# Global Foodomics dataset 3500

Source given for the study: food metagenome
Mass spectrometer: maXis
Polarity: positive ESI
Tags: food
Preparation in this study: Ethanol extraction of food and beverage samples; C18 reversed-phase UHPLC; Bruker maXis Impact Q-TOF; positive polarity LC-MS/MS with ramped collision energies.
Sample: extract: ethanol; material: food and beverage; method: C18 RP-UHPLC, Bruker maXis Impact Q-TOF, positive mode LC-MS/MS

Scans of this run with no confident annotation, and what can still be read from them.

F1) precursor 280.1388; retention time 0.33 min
216.123 100 C10H18NO4+; 150.058 76; 133.032 52; 198.113 36 C10H16NO3+; 244.117 32 C11H18NO5+; 104.053 30; 262.128 23 C11H20NO6+; 161.068 15; 217.126 11; 114.091 11 C6H12NO+; 84.081 11 C5H10N+; 196.096 10 C10H14NO3+; 143.058 10; 130.086 10 C6H12NO2+; 154.085 9 C8H12NO2+; 150.091 9 C9H12NO+; 86.098 9 C5H12N+; 132.102 8 C6H14NO2+; 102.092 7 C5H12NO+; 112.039 7 C5H6NO2+; 102.054 6 C4H8NO2+; 87.032 6
ID: Ion formula probably C11H22NO7+. Confidence 0.50.
Ranked candidates for C11H21NO7 [M+H]+: 6% CC(C)C(NCC(=O)C(O)C(O)C(O)CO)C(=O)O; 5% N-(1-Deoxy-1-fructosyl)valine, CC(C)C(NCC1(O)OC(CO)C(O)C1O)C(=O)O; 3% N-(1-deoxy-fructopyranos-1-yl)-valine betaine, CC(C)C(NCC1(O)OCC(O)C(O)C1O)C(=O)O; 86% not listed

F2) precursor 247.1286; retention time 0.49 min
84.045 100 C4H6NO+; 184.096 84 C9H14NO3+; 130.050 35 C5H8NO3+; 156.101 32 C8H14NO2+; 72.081 28 C4H10N+; 118.086 25 C5H12NO2+; 230.102 12 C10H16NO5+; 137.105 7; 85.047 6; 138.088 5; 185.098 5; 102.054 5 C4H8NO2+; 158.082 4 C7H12NO3+; 183.110 4; 110.070 3; 85.028 3; 120.082 2; 110.026 2; 130.097 2; 176.090 2
ID: Tentatively gamma-glutamylvaline, CC(C)C(NC(=O)CCC(N)C(=O)O)C(=O)O (C10H18N2O5, [M+H]+). Class: Carboxylic acids and derivatives. Confidence 0.56.
Ranked candidates for C10H18N2O5 [M+H]+: 56% gamma-glutamylvaline, CC(C)C(NC(=O)CCC(N)C(=O)O)C(=O)O; 4% 2-amino-5-[[(1S)-1-carboxybutyl]amino]-5-oxopentanoic acid, CCCC(NC(=O)CCC(N)C(=O)O)C(=O)O; 3% H-glu-val-oh, CC(C)C(NC(=O)C(N)CCC(=O)O)C(=O)O; 37% not listed

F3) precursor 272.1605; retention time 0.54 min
127.086 100 C6H11N2O+; 70.066 72 C4H8N+; 215.139 69 C10H19N2O3+; 155.079 22; 216.138 9; 110.071 8 C5H8N3+; 71.070 6; 156.080 6; 128.090 6; 128.070 5 C6H10NO2+; 255.137 4; 120.079 4
ID: [M+H]+ of C12H21N3O4; a weak lead is Gly-Pro-Val, CC(C)C(NC(=O)C1CCCN1C(=O)CN)C(=O)O or something close to it. Class: Polypeptides. Confidence 0.66.
Ranked candidates for C12H21N3O4 [M+H]+: 66% Gly-Pro-Val, CC(C)C(NC(=O)C1CCCN1C(=O)CN)C(=O)O; 34% not listed

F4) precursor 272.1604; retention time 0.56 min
127.086 100 C6H11N2O+; 70.065 92 C4H8N+; 215.138 68 C10H19N2O3+; 110.071 44 C5H8N3+; 155.078 17; 156.079 16 C11H10N+; 128.086 10; 128.066 9; 116.072 6; 71.069 6; 173.093 6 C7H13N2O3+; 209.125 5
ID: [M+H]+ of C12H21N3O4; a weak lead is Gly-Pro-Val, CC(C)C(NC(=O)C1CCCN1C(=O)CN)C(=O)O or something close to it. Class: Polypeptides. Confidence 0.65.
Ranked candidates for C12H21N3O4 [M+H]+: 65% Gly-Pro-Val, CC(C)C(NC(=O)C1CCCN1C(=O)CN)C(=O)O; 35% not listed

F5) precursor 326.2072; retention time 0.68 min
213.123 100 C10H17N2O3+; 116.070 23 C5H10NO2+; 70.066 12 C4H8N+; 214.126 11; 86.097 7 C5H12N+; 183.148 6 C10H19N2O+; 211.144 5 C11H19N2O2+; 264.121 4; 186.123 3; 141.103 3; 98.060 3; 126.054 2; 292.120 2; 127.087 2; 110.071 2; 132.081 2; 182.093 2; 310.130 1; 187.105 1; 244.097 1; 169.096 1; 215.128 1
ID: [M+H]+ of C16H27N3O4; a weak lead is Ile-Pro-Pro, CCC(C)C(N)C(=O)N1CCCC1C(=O)N1CCCC1C(=O)O or something close to it. Class: Polypeptides. Confidence 0.52.
Ranked candidates for C16H27N3O4 [M+H]+: 38% Ile-Pro-Pro, CCC(C)C(N)C(=O)N1CCCC1C(=O)N1CCCC1C(=O)O; 30% Leu-Pro-Pro, CC(C)CC(N)C(=O)N1CCCC1C(=O)N1CCCC1C(=O)O; 32% not listed

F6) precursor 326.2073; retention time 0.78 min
213.123 100 C10H17N2O3+; 116.071 27 C5H10NO2+; 70.066 18 C4H8N+; 214.126 11; 86.097 9 C5H12N+; 183.148 6 C10H19N2O+; 211.143 4; 98.060 4; 117.072 2; 126.055 1; 141.102 1; 215.129 1; 186.123 1
ID: [M+H]+ of C16H27N3O4; a weak lead is Ile-Pro-Pro, CCC(C)C(N)C(=O)N1CCCC1C(=O)N1CCCC1C(=O)O or something close to it. Class: Polypeptides. Confidence 0.52.
Ranked candidates for C16H27N3O4 [M+H]+: 34% Ile-Pro-Pro, CCC(C)C(N)C(=O)N1CCCC1C(=O)N1CCCC1C(=O)O; 30% Leu-Pro-Pro, CC(C)CC(N)C(=O)N1CCCC1C(=O)N1CCCC1C(=O)O; 36% not listed

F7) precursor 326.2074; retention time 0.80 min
213.123 100 C10H17N2O3+; 116.070 25 C5H10NO2+; 70.066 16 C4H8N+; 214.126 11; 86.097 8 C5H12N+; 183.149 7 C10H19N2O+; 98.060 4; 211.142 4; 126.055 2; 117.074 1
ID: [M+H]+ of C16H27N3O4; a weak lead is Ile-Pro-Pro, CCC(C)C(N)C(=O)N1CCCC1C(=O)N1CCCC1C(=O)O or something close to it. Class: Polypeptides. Confidence 0.52.
Ranked candidates for C16H27N3O4 [M+H]+: 34% Ile-Pro-Pro, CCC(C)C(N)C(=O)N1CCCC1C(=O)N1CCCC1C(=O)O; 30% Leu-Pro-Pro, CC(C)CC(N)C(=O)N1CCCC1C(=O)N1CCCC1C(=O)O; 36% not listed

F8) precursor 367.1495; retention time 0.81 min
188.070 100 C11H10NO2+; 146.058 71; 223.155 70; 110.071 45; 144.081 43 C10H10N+; 178.134 40; 229.094 38; 156.080 37 C11H10N+; 130.065 30 C9H8N+; 132.080 24 C9H10N+; 183.090 21 C12H11N2+; 332.109 19; 218.063 18; 251.149 17; 138.065 16; 276.122 15 C15H18NO4+; 168.079 15; 271.108 15 C15H15N2O3+; 170.058 14; 349.137 13 C17H21N2O6+; 118.063 13; 303.138 12
ID: [M+H]+ of C17H22N2O7; a weak lead is 1-beta-D-Glucopyranosyl-L-tryptophan, NC(Cc1cn(C2OC(CO)C(O)C(O)C2O)c2ccccc12)C(=O)O or something close to it. Confidence 0.69.
Ranked candidates for C17H22N2O7 [M+H]+: 16% 1-beta-D-Glucopyranosyl-L-tryptophan, NC(Cc1cn(C2OC(CO)C(O)C(O)C2O)c2ccccc12)C(=O)O; 5% Tryptophan 2-C-mannoside, NC(Cc1c(C2OC(CO)C(O)C(O)C2O)[nH]c2ccccc12)C(=O)O; 79% not listed

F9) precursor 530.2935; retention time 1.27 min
261.119 100 C9H17N4O5+; 244.092 88; 171.112 61 C8H15N2O2+; 147.075 46 C5H11N2O3+; 227.066 44; 384.225 28 C17H30N5O5+; 202.082 26; 270.183 23; 157.096 22; 530.296 22 C22H40N7O8+ precursor; 129.101 21 C6H13N2O+; 214.120 21; 271.140 21; 226.082 19; 185.055 18 C7H9N2O4+; 385.211 18; 133.059 17; 199.071 17; 262.120 16; 72.081 14 C4H10N+; 130.048 14; 86.097 14 C5H12N+
ID: [M+H]+ of C22H39N7O8; a weak lead is CCC(C)C(N)C(=O)NCC(=O)NC(C(=O)NC(CC(N)=O)C(=O)NC(CCC(N)=O)C(=O)O)C(C)C or something close to it. Class: Polypeptides. Confidence 0.51.
Ranked candidates for C22H39N7O8 [M+H]+: 14% CCC(C)C(N)C(=O)NCC(=O)NC(C(=O)NC(CC(N)=O)C(=O)NC(CCC(N)=O)C(=O)O)C(C)C; 3% CC(C)CC(N)C(=O)NCC(=O)NC(C(=O)NC(CC(N)=O)C(=O)NC(CCC(N)=O)C(=O)O)C(C)C (in silico); 83% not listed

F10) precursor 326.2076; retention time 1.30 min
213.123 100 C10H17N2O3+; 116.070 24 C5H10NO2+; 70.066 13 C4H8N+; 214.125 9; 183.150 7 C10H19N2O+; 86.096 7 C5H12N+; 211.145 3; 98.059 2; 215.127 1
ID: [M+H]+ of C16H27N3O4; a weak lead is Ile-Pro-Pro, CCC(C)C(N)C(=O)N1CCCC1C(=O)N1CCCC1C(=O)O or something close to it. Class: Polypeptides. Confidence 0.52.
Ranked candidates for C16H27N3O4 [M+H]+: 34% Ile-Pro-Pro, CCC(C)C(N)C(=O)N1CCCC1C(=O)N1CCCC1C(=O)O; 30% Leu-Pro-Pro, CC(C)CC(N)C(=O)N1CCCC1C(=O)N1CCCC1C(=O)O; 36% not listed

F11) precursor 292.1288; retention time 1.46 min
188.070 100 C11H10NO2+; 146.060 60 C9H8NO+; 144.081 18 C10H10N+; 159.093 15; 132.081 10 C9H10N+; 170.059 10 C11H8NO+; 189.075 10; 130.065 10 C9H8N+; 205.098 9 C11H13N2O2+; 120.082 7 C8H10N+; 118.066 7 C8H8N+; 115.050 5 C4H7N2O2+; 147.062 4; 160.096 4; 136.076 4; 183.092 3; 84.044 3; 129.105 2; 187.086 2; 91.055 2
ID: [M+H]+ of C14H17N3O4; a weak lead is NC(CO)C(=O)NC(Cc1c[nH]c2ccccc12)C(=O)O or something close to it. Class: Carboxylic acids and derivatives. Confidence 0.68.
Ranked candidates for C14H17N3O4 [M+H]+: 68% NC(CO)C(=O)NC(Cc1c[nH]c2ccccc12)C(=O)O; 32% not listed

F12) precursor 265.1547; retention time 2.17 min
120.080 100 C8H10N+; 72.081 27 C4H10N+; 121.083 12; 166.086 9 C9H12NO2+; 103.055 9 C8H7+; 116.071 8 C5H10NO2+; 70.064 4; 149.056 3; 131.050 3
ID: Ion C14H21N2O3+, likely [M+H]+ of C14H20N2O3; structure open. Class: Carboxylic acids and derivatives. Confidence 1.00.
Ranked candidates for C14H20N2O3 [M+H]+: 10% Valylphenylalanine, CC(C)C(N)C(=O)NC(Cc1ccccc1)C(=O)O; 90% not listed

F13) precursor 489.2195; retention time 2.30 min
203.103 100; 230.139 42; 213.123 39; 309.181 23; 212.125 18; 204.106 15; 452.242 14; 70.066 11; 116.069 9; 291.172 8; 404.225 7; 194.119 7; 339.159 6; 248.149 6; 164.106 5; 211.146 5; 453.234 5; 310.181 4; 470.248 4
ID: Low-mass fragments fit 116.069 C5H10NO2+, 70.066 C4H8N+. Ranked ion formulas (unconfirmed): C23H34N2NaO8+ (83% of fragment height). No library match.

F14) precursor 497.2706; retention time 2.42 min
230.113 100 C9H16N3O4+; 155.082 51 C7H11N2O2+; 127.087 20 C6H11N2O+; 213.087 15; 231.120 11 C7H15N6O3+; 133.059 10; 70.066 7 C4H8N+; 268.169 6 C18H22NO+
ID: [M+H]+ of C22H36N6O7; a weak lead is CCC(C)C(NC(=O)C1CCCN1C(=O)CN)C(=O)N1CCCC1C(=O)NC(CC(N)=O)C(=O)O or something close to it. Class: Polypeptides. Confidence 0.52.
Ranked candidates for C22H36N6O7 [M+H]+: 30% CCC(C)C(NC(=O)C1CCCN1C(=O)CN)C(=O)N1CCCC1C(=O)NC(CC(N)=O)C(=O)O; 10% CC(C)CC(NC(=O)C1CCCN1C(=O)CN)C(=O)N1CCCC1C(=O)NC(CC(N)=O)C(=O)O (in silico); 60% not listed

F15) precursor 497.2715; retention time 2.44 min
230.113 100 C9H16N3O4+; 155.082 50 C7H11N2O2+; 127.085 22; 213.088 13; 133.060 7 C4H9N2O3+; 231.117 7; 70.067 7; 250.153 4; 156.081 3; 240.175 3
ID: [M+H]+ of C22H36N6O7; a weak lead is CCC(C)C(NC(=O)C1CCCN1C(=O)CN)C(=O)N1CCCC1C(=O)NC(CC(N)=O)C(=O)O or something close to it. Class: Polypeptides. Confidence 0.52.
Ranked candidates for C22H36N6O7 [M+H]+: 30% CCC(C)C(NC(=O)C1CCCN1C(=O)CN)C(=O)N1CCCC1C(=O)NC(CC(N)=O)C(=O)O; 10% CC(C)CC(NC(=O)C1CCCN1C(=O)CN)C(=O)N1CCCC1C(=O)NC(CC(N)=O)C(=O)O (in silico); 60% not listed
